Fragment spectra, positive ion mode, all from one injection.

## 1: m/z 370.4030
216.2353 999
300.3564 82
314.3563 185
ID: Tentative composition C24H52NO+. Much of the strong signal is not assigned to this ion. Retention 3922 s.

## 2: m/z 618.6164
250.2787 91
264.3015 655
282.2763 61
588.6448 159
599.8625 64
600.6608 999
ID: Tentative composition C41H80NO2+. This scan alone may not settle the call. Much of the strong signal is not assigned to this ion. Retention 3942 s.

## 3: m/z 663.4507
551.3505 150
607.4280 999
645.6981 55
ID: The ion is C42H64O4P+. This scan alone may not settle the call. Retention 3934 s.

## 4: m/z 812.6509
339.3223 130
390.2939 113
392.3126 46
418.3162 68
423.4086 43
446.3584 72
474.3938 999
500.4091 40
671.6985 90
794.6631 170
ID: Ion C47H91NO7P+, likely [M+H]+ of C47H90NO7P; structure open. This scan alone may not settle the call. Retention 3935 s.

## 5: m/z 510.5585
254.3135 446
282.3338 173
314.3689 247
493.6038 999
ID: The ion is C34H72NO+. This scan alone may not settle the call. Retention 3936 s.

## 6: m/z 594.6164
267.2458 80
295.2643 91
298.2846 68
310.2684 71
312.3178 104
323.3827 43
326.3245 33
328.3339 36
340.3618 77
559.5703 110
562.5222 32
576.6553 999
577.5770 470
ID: The ion is C39H80NO2+. This scan alone may not settle the call. Retention 3932 s.

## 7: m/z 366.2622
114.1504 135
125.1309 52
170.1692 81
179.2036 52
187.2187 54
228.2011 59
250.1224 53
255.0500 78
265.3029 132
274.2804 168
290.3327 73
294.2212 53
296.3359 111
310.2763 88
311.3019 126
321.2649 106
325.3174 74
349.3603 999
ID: Tentative composition C21H36NO4+. Much of the strong signal is not assigned to this ion. Retention 3920 s.

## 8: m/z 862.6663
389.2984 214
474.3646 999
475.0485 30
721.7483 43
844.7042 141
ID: The ion is C51H93NO7P+. This scan alone may not settle the call. Retention 3931 s.

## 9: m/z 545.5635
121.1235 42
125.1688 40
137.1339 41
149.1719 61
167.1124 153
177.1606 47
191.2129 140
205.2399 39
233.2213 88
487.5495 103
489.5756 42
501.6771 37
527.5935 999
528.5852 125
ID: Tentative composition C38H73O+. Another ion of the same compound would help confirm this. Much of the strong signal is not assigned to this ion. Retention 3933 s.

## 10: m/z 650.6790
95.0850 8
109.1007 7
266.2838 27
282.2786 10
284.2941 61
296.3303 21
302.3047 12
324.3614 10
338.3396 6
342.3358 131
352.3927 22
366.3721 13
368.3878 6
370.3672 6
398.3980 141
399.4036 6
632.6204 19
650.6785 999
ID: Reads as inorganic or metal-containing ion. This scan alone may not settle the call. Retention 3956 s.

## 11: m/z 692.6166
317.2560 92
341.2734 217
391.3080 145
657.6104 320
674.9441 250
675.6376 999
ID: Reads as inorganic or metal-containing ion. Retention 3938 s.

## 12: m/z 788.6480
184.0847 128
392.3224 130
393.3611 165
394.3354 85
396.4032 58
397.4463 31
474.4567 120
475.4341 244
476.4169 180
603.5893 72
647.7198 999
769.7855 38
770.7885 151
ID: Tentative composition C45H91NO7P+. This scan alone may not settle the call. Much of the strong signal is not assigned to this ion. Retention 3939 s.

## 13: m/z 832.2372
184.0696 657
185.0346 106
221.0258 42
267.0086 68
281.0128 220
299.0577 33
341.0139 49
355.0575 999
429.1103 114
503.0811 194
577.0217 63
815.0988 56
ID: Reads as siloxane background ion. This scan alone may not settle the call. Retention 3959 s.

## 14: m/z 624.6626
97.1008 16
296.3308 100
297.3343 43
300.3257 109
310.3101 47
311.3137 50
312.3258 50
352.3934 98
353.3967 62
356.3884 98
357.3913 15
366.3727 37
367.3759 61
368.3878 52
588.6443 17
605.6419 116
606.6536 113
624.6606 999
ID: Tentative composition C41H86NO2+. This scan alone may not settle the call. Retention 3945 s.

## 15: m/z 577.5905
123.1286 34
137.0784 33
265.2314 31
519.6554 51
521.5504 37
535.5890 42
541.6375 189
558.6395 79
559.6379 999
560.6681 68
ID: Tentative composition C39H77O2+. This scan alone may not settle the call. Retention 3928 s.

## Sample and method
Organism or sample type: Homo sapiens
Acquired on: LTQ Orbitrap Velos
Treatment: icMERS-CoV infection
Material: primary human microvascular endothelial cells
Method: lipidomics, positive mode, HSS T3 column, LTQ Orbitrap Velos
Time: 24 h
Extract: MPLEx chloroform phase (lipids)
Title: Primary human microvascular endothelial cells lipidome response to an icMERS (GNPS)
